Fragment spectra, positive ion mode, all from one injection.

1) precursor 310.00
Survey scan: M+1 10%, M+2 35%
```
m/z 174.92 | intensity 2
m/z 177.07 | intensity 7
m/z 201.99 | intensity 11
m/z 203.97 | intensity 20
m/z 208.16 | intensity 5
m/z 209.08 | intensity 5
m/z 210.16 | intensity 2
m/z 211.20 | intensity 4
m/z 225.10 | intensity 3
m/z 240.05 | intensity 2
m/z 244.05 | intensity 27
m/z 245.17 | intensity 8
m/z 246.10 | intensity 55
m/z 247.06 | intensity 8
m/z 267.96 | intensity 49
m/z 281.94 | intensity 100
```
Reads as inorganic or metal-containing ion. This scan alone may not settle the call. RT = 55.8 min Collision energy 35.

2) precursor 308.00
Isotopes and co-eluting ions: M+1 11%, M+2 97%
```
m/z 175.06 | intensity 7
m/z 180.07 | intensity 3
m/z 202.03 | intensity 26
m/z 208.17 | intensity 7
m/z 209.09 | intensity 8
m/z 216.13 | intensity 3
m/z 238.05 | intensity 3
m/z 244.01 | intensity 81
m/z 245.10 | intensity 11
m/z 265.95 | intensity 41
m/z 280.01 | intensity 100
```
Reads as inorganic or metal-containing ion. This scan alone may not settle the call. RT = 56.3 min Collision energy 35.

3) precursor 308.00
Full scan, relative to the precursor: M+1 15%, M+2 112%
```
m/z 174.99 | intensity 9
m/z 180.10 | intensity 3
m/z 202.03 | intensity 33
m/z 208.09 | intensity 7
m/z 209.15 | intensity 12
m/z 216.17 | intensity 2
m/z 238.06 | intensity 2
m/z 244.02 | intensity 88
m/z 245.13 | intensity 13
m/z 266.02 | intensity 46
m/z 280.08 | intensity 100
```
Reads as inorganic or metal-containing ion. This scan alone may not settle the call. RT = 57.0 min Collision energy 35.

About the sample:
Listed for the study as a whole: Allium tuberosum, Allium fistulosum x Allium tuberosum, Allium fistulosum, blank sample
Mass spectrometer: LTQ-FT (Thermo Fisher Scientific)
Sample: organism: Allium fistulosum; cultivar: Nissatonegi; tissue: leaf
Title: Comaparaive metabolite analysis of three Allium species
